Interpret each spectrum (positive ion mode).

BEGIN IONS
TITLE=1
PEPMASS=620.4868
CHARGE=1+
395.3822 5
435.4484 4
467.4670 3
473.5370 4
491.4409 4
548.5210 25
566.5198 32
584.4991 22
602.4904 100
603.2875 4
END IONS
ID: Composition C37H66NO6+; not identified further. This scan alone may not settle the call. Some main peaks are unassigned, so the spectrum may be mixed. Retention time: 1098 s.

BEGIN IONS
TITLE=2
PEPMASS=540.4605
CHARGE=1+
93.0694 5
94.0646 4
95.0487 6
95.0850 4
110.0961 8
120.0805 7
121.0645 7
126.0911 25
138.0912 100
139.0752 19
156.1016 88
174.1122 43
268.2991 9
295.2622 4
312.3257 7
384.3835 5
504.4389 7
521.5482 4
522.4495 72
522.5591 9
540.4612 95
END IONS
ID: Likely the lipid Cer 32:2;O4 (C32H61NO5, [M+H]+). (p = 0.87). Retention time: 1034 s.
Peak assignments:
- 93.0694 C7H9+
- 95.0487 C6H7O+
- 95.0850 C7H11+
- 110.0961 C7H12N+
- 120.0805 C8H10N+
- 121.0645 C8H9O+
- 126.0911 C7H12NO+
- 138.0912 C8H12NO+
- 139.0752 C8H11O2+
- 156.1016 C8H14NO2+
- 174.1122 C8H16NO3+
- 268.2991 C18H38N+
- 295.2622 C19H35O2+
- 312.3257 C20H42NO+
- 384.3835 C24H50NO2+
- 504.4389 C32H58NO3+ loss of 2 H2O
- 522.4495 C32H60NO4+ loss of H2O
- 540.4612 precursor

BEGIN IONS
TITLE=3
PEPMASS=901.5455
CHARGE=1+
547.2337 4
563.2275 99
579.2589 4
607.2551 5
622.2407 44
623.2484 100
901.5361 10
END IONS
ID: Tentatively C=CC1=C(C)C2=NC1=CC1=NC(=C(CC)C1=CO)C=c1[nH]c3c(c1C)C(=O)C(O)(C(=O)OC)C=3C1=NC(=C2)C(C)C1CCC(=O)OCC=C(C)CCCC(C)CCCC(C)CCCC(C)C or a related isomer (C55H72N4O7, [M+H]+). (p = 0.50). Retention time: 1034 s.
Peak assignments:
- 563.2275 C33H31N4O5+
- 579.2589 C34H35N4O5+
- 607.2551 C35H35N4O6+
- 622.2407 C35H34N4O7+•
- 623.2484 C35H35N4O7+
- 901.5361 precursor
Candidates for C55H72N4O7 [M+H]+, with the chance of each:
- C=CC1=C(C)C2=NC1=CC1=NC(=C(CC)C1=CO)C=c1[nH]c3c(c1C)C(=O)C(O)(C(=O)OC)C=3C1=NC(=C2)C(C)C1CCC(=O)OCC=C(C)CCCC(C)CCCC(C)CCCC(C)C (0.50)
- other (0.50)

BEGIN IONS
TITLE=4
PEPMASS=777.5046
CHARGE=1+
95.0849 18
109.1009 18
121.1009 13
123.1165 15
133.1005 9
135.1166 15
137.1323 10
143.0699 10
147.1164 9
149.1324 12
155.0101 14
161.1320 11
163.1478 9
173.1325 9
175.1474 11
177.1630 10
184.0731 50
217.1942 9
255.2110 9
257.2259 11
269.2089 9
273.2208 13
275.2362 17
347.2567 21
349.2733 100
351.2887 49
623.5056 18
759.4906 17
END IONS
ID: Small ions: 173.1325 C13H17+, 163.1478 C12H19+, 161.1320 C12H17+, 149.1324 C11H17+, 147.1164 C11H15+, 143.0699 C7H11O3+, 137.1323 C10H17+, 135.1166 C10H15+, 133.1005 C10H13+, 123.1165 C9H15+, 121.1009 C9H13+, 109.1009 C8H13+, 95.0849 C7H11+. Formula: undetermined. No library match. Retention time: 744 s.

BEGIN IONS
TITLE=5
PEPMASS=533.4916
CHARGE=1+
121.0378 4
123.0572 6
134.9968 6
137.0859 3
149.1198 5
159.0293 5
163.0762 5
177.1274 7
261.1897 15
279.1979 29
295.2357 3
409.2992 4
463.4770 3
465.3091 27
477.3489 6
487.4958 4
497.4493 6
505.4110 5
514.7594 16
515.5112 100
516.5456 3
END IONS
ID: Ion formula probably C35H65O3+. This scan alone may not settle the call. Some main peaks are unassigned, so the spectrum may be mixed. Retention time: 912 s.

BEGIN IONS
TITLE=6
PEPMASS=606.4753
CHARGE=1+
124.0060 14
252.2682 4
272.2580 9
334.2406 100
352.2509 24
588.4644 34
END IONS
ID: Likely formula C33H67NO6S ([M+H]+, ion C33H68NO6S+). Class: Fatty Acyls. (p = 0.84). Retention time: 811 s.
Peak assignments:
- 124.0060 C2H6NO3S+
- 252.2682 C17H34N+
- 272.2580 C16H34NO2+
- 334.2406 C17H36NO3S+
- 352.2509 C17H38NO4S+
- 588.4644 C33H66NO5S+ loss of H2O
Candidates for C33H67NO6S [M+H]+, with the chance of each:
- CC(C)CCCCCCCCCCCC(O)C(=O)NC(CS(=O)(=O)O)C(O)CCCCCCCCCCCC(C)C (in silico) (0.07)
- CCCCCCCCCCCCCCC(O)C(=O)NC(CS(=O)(=O)O)C(O)CCCCCCCCCCCCCC (0.04)
- other (0.89)

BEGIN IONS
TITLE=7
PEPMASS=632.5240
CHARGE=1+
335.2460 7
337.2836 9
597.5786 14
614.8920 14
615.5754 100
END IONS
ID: Likely inorganic or metal-containing ion. (p = 0.65). Retention time: 1233 s.

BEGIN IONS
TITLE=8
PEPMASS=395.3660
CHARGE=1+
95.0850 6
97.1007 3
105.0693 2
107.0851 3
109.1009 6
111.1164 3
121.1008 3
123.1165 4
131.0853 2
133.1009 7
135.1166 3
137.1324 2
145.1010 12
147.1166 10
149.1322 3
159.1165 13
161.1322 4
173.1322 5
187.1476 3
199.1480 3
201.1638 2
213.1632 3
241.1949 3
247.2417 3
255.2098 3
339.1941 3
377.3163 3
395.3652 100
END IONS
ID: Ion formula probably C29H47+. Class: Steroids and steroid derivatives. (p = 0.88). Retention time: 676 s.
Peak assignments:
- 95.0850 C7H11+
- 97.1007 C7H13+
- 105.0693 C8H9+
- 107.0851 C8H11+
- 109.1009 C8H13+
- 111.1164 C8H15+
- 121.1008 C9H13+
- 123.1165 C9H15+
- 131.0853 C10H11+
- 133.1009 C10H13+
- 135.1166 C10H15+
- 137.1324 C10H17+
- 145.1010 C11H13+
- 147.1166 C11H15+
- 149.1322 C11H17+
- 159.1165 C12H15+
- 161.1322 C12H17+
- 173.1322 C13H17+
- 187.1476 C14H19+
- 199.1480 C15H19+
- 201.1638 C15H21+
- 213.1632 C16H21+
- 241.1949 C18H25+
- 247.2417 C18H31+
- 255.2098 C19H27+
- 395.3652 precursor
Candidates, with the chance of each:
- Ikshusterol, CCC(CCC(C)C1CCC2C3C(O)C=C4CC(O)CCC4(C)C3CCC12C)C(C)C as [M+H-2H2O]+ (0.19)
- Stigmast-4-ene-3,6-diol, CCC(CCC(C)C1CCC2C3CC(O)C4=CC(O)CCC4(C)C3CCC12C)C(C)C as [M+H-2H2O]+ (0.04)
- CCC(CCC(C)C1CCC2C3C=CC4=CC=CCC4(C)C3CCC12C)C(C)C as [M+H]+ (0.04)
- other (0.73)

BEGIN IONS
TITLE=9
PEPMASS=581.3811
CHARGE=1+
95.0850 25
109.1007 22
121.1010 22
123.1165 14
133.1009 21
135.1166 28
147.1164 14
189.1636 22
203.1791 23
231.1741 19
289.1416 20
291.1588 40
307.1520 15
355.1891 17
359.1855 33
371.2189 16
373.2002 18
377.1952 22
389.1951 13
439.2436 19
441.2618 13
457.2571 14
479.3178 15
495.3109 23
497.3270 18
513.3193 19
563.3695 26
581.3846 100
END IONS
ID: Ion formula probably C36H53O6+. (p = 0.70). Retention time: 748 s.
Peak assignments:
- 95.0850 C7H11+
- 109.1007 C8H13+
- 121.1010 C9H13+
- 123.1165 C9H15+
- 133.1009 C10H13+
- 135.1166 C10H15+
- 147.1164 C11H15+
- 189.1636 C14H21+
- 203.1791 C15H23+
- 231.1741 C16H23O+
- 289.1416 C17H21O4+
- 291.1588 C17H23O4+
- 307.1520 C17H23O5+
- 355.1891 C22H27O4+
- 359.1855 C21H27O5+
- 373.2002 C22H29O5+
- 377.1952 C21H29O6+
- 389.1951 C22H29O6+
- 441.2618 C27H37O5+
- 457.2571 C27H37O6+
- 495.3109 C31H43O5+ loss of C5H10O
- 513.3193 C31H45O6+ loss of C5H8
- 563.3695 C36H51O5+ loss of H2O
- 581.3846 precursor

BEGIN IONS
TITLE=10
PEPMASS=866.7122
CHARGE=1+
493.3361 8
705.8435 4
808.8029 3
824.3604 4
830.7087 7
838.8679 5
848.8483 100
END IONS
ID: Ion formula probably C55H94NO6+. The selected precursor is its M+2 isotope peak. Retention time: 913 s.

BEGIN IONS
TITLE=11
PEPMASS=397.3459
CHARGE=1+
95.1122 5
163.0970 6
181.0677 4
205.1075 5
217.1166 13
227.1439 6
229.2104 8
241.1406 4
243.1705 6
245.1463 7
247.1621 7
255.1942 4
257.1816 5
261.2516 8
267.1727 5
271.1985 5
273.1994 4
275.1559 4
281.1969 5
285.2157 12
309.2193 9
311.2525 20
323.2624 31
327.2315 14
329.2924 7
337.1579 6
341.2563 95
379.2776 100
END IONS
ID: Composition C28H45O+; not identified further. This scan alone may not settle the call. Some main peaks are unassigned, so the spectrum may be mixed. Retention time: 632 s.

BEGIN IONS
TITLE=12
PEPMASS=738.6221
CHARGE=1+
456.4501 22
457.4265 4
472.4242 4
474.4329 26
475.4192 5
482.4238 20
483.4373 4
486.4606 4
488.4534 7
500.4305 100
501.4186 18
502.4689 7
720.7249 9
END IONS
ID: Likely the lipid HexCer 38:1;O2 (C44H85NO8, [M+H-H2O]+). (p = 0.71). Retention time: 1316 s.
Peak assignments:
- 500.4305 C29H58NO5+

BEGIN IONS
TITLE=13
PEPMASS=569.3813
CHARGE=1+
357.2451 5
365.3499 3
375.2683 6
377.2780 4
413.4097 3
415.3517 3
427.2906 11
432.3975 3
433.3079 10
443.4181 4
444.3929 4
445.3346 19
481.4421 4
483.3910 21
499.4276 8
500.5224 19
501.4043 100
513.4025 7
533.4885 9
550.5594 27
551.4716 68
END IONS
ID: Composition C35H53O6+; not identified further. This scan alone may not settle the call. Some main peaks are unassigned, so the spectrum may be mixed. Retention time: 746 s.

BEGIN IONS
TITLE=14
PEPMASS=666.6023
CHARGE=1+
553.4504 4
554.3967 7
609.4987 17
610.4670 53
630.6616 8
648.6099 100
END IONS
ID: Composition C41H80NO5+; not identified further. This scan alone may not settle the call. Some main peaks are unassigned, so the spectrum may be mixed. Retention time: 1286 s.

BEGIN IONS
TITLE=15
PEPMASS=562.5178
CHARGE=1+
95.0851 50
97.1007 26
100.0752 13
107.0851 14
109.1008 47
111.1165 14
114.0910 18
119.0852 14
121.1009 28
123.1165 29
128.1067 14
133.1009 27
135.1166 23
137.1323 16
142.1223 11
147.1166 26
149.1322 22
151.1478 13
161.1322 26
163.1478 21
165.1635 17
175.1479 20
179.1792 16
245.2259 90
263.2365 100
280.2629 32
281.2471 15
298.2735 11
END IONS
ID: Tentative formulas, best first: C36H68NO3+ (100% of fragment height). If C36H68NO3+: peaks explained: 298.2735 C18H36NO2+, 281.2471 C18H33O2+, 280.2629 C18H34NO+, 263.2365 C18H31O+, 245.2259 C18H29+, 179.1792 C13H23+, 175.1479 C13H19+, 165.1635 C12H21+, 163.1478 C12H19+, 161.1322 C12H17+, 151.1478 C11H19+, 149.1322 C11H17+, 147.1166 C11H15+, 142.1223 C8H16NO+, 137.1323 C10H17+, 135.1166 C10H15+, 133.1009 C10H13+, 128.1067 C7H14NO+, 123.1165 C9H15+, 121.1009 C9H13+, 119.0852 C9H11+, 114.0910 C6H12NO+, 111.1165 C8H15+, 109.1008 C8H13+, 107.0851 C8H11+, 100.0752 C5H10NO+, 97.1007 C7H13+, 95.0851 C7H11+. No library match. Retention time: 1063 s.

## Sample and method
Source given for the study: soil microbial community
Mass spectrometer: LTQ Orbitrap Velos Pro
This injection: method: LC-MS/MS positive mode, reversed-phase lipidomics; material: arid grassland soil; time: 180 min after wet-up; treatment: rewetting with water to 19% gravimetric water
Study: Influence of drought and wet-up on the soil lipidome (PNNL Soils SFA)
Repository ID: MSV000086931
